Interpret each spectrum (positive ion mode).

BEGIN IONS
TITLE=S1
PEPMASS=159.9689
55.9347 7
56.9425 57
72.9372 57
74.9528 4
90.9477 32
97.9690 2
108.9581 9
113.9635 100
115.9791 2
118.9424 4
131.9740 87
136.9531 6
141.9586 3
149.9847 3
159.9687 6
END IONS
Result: Likely inorganic or metal-containing ion. RT = 1.4 min Collision energy 40.

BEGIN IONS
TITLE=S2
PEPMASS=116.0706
53.0388 4
55.0182 4
55.0546 3
56.9651 36
57.0338 15 C3H5O+ (loss of C2H5NO)
69.0337 22 C4H5O+ (loss of CH5NO)
69.0699 13
70.0653 100 C4H8N+ (loss of CH2O2)
70.9420 3
71.0492 23 C4H7O+ (loss of CH3NO)
72.0442 3
72.9372 4
73.0285 10 C3H5O2+ (loss of C2H5N)
73.0648 2
74.0602 8 C3H8NO+ (loss of C2H2O)
75.0262 11
80.9450 25
81.0335 3
87.0077 2
88.0757 4 C4H10NO+ (loss of CO)
88.9524 3
90.9481 2
93.0368 52
94.0359 2
97.0645 4
98.9551 3
98.9841 21
99.0438 15 C5H7O2+ (loss of NH3)
111.0469 3
116.0704 14 C5H10NO2+ (precursor)
END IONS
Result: Ion formula probably C5H10NO2+. RT = 1.4 min Collision energy 40.

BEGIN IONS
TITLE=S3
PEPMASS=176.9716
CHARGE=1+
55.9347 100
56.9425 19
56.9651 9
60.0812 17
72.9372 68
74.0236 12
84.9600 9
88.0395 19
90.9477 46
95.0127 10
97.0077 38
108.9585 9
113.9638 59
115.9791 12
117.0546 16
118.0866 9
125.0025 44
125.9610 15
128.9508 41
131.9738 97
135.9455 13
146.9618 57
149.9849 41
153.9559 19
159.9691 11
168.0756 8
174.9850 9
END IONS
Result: Likely inorganic or metal-containing ion. RT = 1.5 min Collision energy 40.

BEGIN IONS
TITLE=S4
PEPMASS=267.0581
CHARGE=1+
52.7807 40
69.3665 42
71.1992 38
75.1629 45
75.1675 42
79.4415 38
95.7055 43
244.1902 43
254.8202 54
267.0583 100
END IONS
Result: Ion formula C9H12N2NaO6+; adduct and structure open. This ion alone may not settle the call. Much of the strong signal is not assigned to this ion. RT = 1.5 min Collision energy 40.

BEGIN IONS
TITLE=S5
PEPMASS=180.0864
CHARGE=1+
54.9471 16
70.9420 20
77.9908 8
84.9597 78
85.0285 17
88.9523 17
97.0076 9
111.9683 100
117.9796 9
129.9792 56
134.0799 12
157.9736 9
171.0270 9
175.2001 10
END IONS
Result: Likely inorganic or metal-containing ion. RT = 1.5 min Collision energy 40.

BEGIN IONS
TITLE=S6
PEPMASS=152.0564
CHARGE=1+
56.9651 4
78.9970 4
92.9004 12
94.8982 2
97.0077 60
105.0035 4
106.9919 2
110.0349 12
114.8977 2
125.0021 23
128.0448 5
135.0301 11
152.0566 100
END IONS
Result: Ion formula probably C5H6N5O+. This spectrum alone may not be enough to confirm it. RT = 1.5 min Collision energy 40.

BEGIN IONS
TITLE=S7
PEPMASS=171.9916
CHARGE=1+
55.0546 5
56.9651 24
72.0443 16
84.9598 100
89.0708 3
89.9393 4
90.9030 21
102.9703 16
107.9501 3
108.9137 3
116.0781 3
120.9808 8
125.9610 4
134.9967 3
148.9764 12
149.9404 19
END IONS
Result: Likely inorganic or metal-containing ion. RT = 1.5 min Collision energy 40.

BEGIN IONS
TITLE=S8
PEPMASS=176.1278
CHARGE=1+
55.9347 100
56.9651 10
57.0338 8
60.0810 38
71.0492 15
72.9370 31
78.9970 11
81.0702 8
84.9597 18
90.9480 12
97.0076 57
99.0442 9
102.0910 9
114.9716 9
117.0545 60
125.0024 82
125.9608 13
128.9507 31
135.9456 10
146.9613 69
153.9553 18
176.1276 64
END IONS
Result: Ion formula probably C8H18NO3+. Much of the strong signal is not assigned to this ion. RT = 1.5 min Collision energy 40.

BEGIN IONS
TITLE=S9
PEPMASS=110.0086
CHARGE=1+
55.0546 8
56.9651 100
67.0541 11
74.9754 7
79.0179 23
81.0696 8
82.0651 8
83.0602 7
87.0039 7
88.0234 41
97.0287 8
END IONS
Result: Unknown. The spectrum may be mixed. RT = 1.5 min Collision energy 40.

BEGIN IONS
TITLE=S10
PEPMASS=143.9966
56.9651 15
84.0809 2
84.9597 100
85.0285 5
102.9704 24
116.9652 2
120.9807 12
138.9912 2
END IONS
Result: Likely inorganic or metal-containing ion. RT = 1.5 min Collision energy 40.

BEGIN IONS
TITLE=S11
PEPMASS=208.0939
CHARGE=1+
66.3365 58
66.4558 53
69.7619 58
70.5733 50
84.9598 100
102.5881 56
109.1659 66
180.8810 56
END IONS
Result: Ion formula C9H15NNaO3+; adduct and structure open. This ion alone may not settle the call. Much of the strong signal is not assigned to this ion. RT = 1.5 min Collision energy 40.

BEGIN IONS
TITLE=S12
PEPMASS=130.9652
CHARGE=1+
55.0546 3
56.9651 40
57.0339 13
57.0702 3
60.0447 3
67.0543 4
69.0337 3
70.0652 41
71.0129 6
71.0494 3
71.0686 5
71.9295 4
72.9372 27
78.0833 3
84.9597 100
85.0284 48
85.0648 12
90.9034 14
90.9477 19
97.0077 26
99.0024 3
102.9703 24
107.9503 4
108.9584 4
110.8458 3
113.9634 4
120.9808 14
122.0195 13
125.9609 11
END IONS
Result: Likely calcium adduct ion: CaC2H3O4+. RT = 1.5 min Collision energy 40.

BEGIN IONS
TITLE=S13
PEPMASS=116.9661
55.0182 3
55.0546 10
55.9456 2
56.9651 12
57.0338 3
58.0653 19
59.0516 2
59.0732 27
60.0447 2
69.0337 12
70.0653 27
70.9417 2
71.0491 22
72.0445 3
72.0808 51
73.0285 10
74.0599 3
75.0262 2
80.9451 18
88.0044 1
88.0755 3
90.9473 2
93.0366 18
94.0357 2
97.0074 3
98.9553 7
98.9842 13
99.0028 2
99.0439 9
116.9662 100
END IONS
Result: Precursor loses 2 H2O to 80.9451. The spectrum may be mixed. RT = 1.5 min Collision energy 40.

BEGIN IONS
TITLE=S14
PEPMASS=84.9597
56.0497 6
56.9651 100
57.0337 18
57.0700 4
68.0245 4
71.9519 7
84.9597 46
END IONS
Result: Likely inorganic or metal-containing ion. RT = 1.5 min Collision energy 40.

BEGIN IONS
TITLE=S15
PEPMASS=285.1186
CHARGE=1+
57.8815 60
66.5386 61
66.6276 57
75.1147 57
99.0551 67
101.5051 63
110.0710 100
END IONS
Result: Ion formula probably C11H17N4O5+. A better scan would help confirm this. Much of the strong signal is not assigned to this ion. RT = 1.5 min Collision energy 40.

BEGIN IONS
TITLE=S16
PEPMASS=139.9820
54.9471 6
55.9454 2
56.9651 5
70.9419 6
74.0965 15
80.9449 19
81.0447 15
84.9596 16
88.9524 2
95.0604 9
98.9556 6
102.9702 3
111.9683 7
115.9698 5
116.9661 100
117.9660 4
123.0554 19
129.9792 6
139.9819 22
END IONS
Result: Likely inorganic or metal-containing ion. The spectrum may be mixed. RT = 1.6 min Collision energy 40.

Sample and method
Sample origin: Canis lupus familiaris
MS platform: Thermo Q Exactive Orbitrap
This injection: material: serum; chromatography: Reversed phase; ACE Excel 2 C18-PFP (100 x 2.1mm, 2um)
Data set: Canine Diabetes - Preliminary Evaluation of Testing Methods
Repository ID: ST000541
